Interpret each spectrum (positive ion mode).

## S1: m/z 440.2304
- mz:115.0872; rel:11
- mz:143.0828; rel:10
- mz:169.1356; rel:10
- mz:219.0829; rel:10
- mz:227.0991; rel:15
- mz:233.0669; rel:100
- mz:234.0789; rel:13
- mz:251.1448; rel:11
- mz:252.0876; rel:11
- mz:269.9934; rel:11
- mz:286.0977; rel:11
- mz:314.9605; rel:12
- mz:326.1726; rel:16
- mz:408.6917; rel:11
By mass alone: 115.0872 C5H11N2O+. No confident formula. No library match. Retention 2.7 min.

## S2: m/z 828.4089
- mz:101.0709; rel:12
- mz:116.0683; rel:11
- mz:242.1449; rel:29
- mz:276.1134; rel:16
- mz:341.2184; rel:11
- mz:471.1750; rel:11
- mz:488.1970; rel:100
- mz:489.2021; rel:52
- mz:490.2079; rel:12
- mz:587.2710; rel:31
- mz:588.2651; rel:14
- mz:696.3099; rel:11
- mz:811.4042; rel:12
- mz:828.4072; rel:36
By mass alone: 101.0709 C4H9N2O+. No confident formula. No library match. Retention 3.0 min.

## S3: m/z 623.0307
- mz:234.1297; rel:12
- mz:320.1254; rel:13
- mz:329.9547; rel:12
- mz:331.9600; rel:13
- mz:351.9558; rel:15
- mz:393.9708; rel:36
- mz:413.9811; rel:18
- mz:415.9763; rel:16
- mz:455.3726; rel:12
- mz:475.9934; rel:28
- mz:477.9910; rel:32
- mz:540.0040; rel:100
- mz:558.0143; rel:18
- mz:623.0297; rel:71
No confident formula. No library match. Retention 3.8 min.

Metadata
Species named by the depositors: Homo sapiens
Acquired on: maXis
Study design: Cystic fibrosis bacterial and fungal isolates were grown in artificial sputum medium in plate format and profiled by LC-MS/MS. The design is a collection of isolates with blanks and mixed-culture controls, not a designed comparison.
Preparation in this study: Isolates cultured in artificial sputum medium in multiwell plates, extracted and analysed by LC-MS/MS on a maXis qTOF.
Medium: artificial sputum medium
Material: culture
Project: CF Strains ASM Media
MassIVE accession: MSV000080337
